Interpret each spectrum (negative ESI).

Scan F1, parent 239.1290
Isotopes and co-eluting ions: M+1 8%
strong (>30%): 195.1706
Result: Tentative composition C13H19O4-. A better scan would help confirm this. Some main peaks are unassigned, so the spectrum may be mixed. Retention 78.5 min. Collision energy 35.

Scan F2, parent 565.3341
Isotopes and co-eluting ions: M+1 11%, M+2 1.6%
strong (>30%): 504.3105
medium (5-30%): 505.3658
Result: Tentative composition C27H51NO9P-. The selected precursor is its M+1 isotope peak. Retention 80.4 min. Collision energy 35.

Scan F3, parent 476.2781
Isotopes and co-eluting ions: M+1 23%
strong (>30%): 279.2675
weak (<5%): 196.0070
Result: Tentative composition C23H43NO7P-. A better scan would help confirm this. Retention 80.1 min. Collision energy 35.

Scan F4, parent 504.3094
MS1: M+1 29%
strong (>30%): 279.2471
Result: Tentative composition C25H47NO7P-. Retention 80.3 min. Collision energy 35.

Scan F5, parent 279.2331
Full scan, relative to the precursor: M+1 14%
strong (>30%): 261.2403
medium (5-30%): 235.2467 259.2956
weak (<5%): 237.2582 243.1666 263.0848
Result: Tentative composition C18H31O2-. Some main peaks are unassigned, so the spectrum may be mixed. Retention 79.7 min. Collision energy 35.

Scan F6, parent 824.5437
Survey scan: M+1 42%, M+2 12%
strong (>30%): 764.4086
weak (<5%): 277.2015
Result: Tentative composition C45H79NO10P-. Some main peaks are unassigned, so the spectrum may be mixed. Retention 79.0 min. Collision energy 35.

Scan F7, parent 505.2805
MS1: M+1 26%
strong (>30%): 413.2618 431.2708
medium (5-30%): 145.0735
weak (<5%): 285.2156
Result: Tentative composition C28H41O8-. A better scan would help confirm this. Some main peaks are unassigned, so the spectrum may be mixed. Retention 78.3 min. Collision energy 35.

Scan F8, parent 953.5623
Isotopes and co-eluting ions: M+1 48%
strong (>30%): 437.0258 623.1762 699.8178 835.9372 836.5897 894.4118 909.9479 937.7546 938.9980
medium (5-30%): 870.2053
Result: Tentative composition C46H87N2O14P2-. This ion alone may not settle the call. Some main peaks are unassigned, so the spectrum may be mixed. Retention 78.4 min. Collision energy 35.

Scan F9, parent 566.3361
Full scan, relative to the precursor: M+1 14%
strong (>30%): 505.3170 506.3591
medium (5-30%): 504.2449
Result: Tentative composition C27H51NO9P-. The selected precursor is its M+2 isotope peak. Retention 80.4 min. Collision energy 35.

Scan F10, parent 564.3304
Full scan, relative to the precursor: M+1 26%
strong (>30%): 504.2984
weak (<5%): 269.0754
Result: Tentative composition C27H51NO9P-. A better scan would help confirm this. Some main peaks are unassigned, so the spectrum may be mixed. Retention 80.3 min. Collision energy 35.

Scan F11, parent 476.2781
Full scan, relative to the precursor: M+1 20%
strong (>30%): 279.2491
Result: Tentative composition C23H43NO7P-. A better scan would help confirm this. Retention 80.1 min. Collision energy 35.

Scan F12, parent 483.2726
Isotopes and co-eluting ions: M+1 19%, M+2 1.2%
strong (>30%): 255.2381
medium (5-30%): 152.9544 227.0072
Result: Tentative composition C22H44O9P-. A better scan would help confirm this. Some main peaks are unassigned, so the spectrum may be mixed. Retention 80.4 min. Collision energy 35.

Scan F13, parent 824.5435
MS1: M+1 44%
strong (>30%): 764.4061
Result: Tentative composition C45H79NO10P-. Some main peaks are unassigned, so the spectrum may be mixed. Retention 80.2 min. Collision energy 35.

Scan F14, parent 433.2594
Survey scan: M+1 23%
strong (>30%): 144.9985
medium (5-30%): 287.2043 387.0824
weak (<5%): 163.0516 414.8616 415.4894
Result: Tentative composition C25H37O6-. A better scan would help confirm this. Some main peaks are unassigned, so the spectrum may be mixed. Retention 79.1 min. Collision energy 35.

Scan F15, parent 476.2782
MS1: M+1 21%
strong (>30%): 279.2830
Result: Tentative composition C23H43NO7P-. A better scan would help confirm this. Retention 79.5 min. Collision energy 35.

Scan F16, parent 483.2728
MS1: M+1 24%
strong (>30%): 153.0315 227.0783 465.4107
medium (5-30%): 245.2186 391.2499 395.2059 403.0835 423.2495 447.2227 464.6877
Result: Tentative composition C22H44O9P-. Retention 79.1 min. Collision energy 35.

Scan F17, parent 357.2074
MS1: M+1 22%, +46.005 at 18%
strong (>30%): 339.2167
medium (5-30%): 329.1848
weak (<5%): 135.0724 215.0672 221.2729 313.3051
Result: Tentative composition C22H29O4-. A better scan would help confirm this. Some main peaks are unassigned, so the spectrum may be mixed. Retention 78.8 min. Collision energy 35.

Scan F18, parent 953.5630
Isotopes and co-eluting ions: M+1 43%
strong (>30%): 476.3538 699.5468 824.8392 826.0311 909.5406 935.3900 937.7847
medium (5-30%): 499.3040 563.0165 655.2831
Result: Tentative composition C46H87N2O14P2-. This ion alone may not settle the call. Some main peaks are unassigned, so the spectrum may be mixed. Retention 79.7 min. Collision energy 35.

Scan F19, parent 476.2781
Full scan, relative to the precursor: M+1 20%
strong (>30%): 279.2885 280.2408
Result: Tentative composition C23H43NO7P-. Likely class: Glycerophospholipids. Retention 79.6 min. Collision energy 35.

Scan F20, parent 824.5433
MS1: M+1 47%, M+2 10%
strong (>30%): 764.4610 [C42H69O10P-•]
weak (<5%): 279.2549
Result: Tentative composition C45H79NO10P-. A better scan would help confirm this. Retention 78.3 min. Collision energy 35.

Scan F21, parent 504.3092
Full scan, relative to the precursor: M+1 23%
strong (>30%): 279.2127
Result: Tentative composition C25H47NO7P-. A better scan would help confirm this. Retention 80.4 min. Collision energy 35.
Structure candidates for C25H48NO7P [M-H]-, most likely first: CCCCCC=CCC=CCCCCCCCC(=O)OC(CO)COP(=O)(O)OCCN(C)C, p=11%; none of these, p=89%

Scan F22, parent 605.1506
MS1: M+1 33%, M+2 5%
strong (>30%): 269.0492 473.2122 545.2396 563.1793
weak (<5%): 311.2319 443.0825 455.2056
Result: Tentative composition C28H29O15-. A better scan would help confirm this. Some main peaks are unassigned, so the spectrum may be mixed. Retention 78.9 min. Collision energy 35.

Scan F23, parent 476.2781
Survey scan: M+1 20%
strong (>30%): 279.2083 [C14H32O3P-]
Result: C23H43NO7P-; most likely C23H44NO7P as [M-H]-. No structure assigned. A better scan would help confirm this. Retention 79.4 min. Collision energy 35.

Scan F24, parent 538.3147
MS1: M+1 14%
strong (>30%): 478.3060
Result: Tentative composition C25H49NO9P-. A better scan would help confirm this. Retention 78.6 min. Collision energy 35.

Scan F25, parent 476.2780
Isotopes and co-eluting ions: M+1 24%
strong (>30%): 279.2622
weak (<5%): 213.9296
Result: Tentative composition C23H43NO7P-. A better scan would help confirm this. Retention 78.8 min. Collision energy 35.

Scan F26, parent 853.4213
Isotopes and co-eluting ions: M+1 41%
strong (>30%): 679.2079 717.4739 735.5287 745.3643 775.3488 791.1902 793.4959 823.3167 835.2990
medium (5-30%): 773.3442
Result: Tentative composition C43H65O17-. Some main peaks are unassigned, so the spectrum may be mixed. Retention 79.6 min. Collision energy 35.

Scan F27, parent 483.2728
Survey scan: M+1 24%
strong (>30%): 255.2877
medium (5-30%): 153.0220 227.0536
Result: Tentative composition C22H44O9P-. A better scan would help confirm this. Some main peaks are unassigned, so the spectrum may be mixed. Retention 79.7 min. Collision energy 35.

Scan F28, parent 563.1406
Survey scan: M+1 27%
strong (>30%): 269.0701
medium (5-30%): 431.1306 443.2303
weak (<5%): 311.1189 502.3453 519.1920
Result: Tentative composition C26H27O14-. A better scan would help confirm this. Some main peaks are unassigned, so the spectrum may be mixed. Retention 78.6 min. Collision energy 35.

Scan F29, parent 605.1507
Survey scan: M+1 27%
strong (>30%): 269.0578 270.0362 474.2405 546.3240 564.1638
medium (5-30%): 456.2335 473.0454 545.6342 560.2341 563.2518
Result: Composition C28H29O15-; not identified further. A better scan would help confirm this. Some main peaks are unassigned, so the spectrum may be mixed. Retention 79.9 min. Collision energy 35.

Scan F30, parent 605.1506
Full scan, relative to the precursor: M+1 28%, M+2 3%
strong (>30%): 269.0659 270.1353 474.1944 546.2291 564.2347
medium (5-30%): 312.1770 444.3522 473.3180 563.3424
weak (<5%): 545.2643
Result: Tentative composition C28H29O15-. A better scan would help confirm this. Some main peaks are unassigned, so the spectrum may be mixed. Retention 80.2 min. Collision energy 35.

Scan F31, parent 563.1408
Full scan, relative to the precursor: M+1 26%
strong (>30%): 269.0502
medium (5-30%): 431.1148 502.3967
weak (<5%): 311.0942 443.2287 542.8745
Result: Tentative composition C26H27O14-. A better scan would help confirm this. Retention 79.3 min. Collision energy 35.

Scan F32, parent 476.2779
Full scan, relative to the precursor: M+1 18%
strong (>30%): 279.2217 [C17H29NO2-•]
Result: Likely the lipid LPE 18:2 (C23H44NO7P, [M-H]-). A better scan would help confirm this. Retention 80.0 min. Collision energy 35.

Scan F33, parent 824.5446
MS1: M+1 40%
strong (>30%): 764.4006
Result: Tentative composition C45H79NO10P-. Some main peaks are unassigned, so the spectrum may be mixed. Retention 79.6 min. Collision energy 35.

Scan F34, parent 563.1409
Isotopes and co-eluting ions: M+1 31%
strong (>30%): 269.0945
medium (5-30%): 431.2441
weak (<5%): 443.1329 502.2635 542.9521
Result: Tentative composition C26H27O14-. A better scan would help confirm this. Some main peaks are unassigned, so the spectrum may be mixed. Retention 80.2 min. Collision energy 35.

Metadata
Listed for the study as a whole: Petroselinum crispum, blank sample
Mass spectrometer: LTQ-FT (Thermo Fisher Scientific)
This injection: cultivar: Paramount; organism: Petroselinum crispum; tissue: shoot; treatment: greenhouse grown
Dataset: LC-MS analysis of parsley
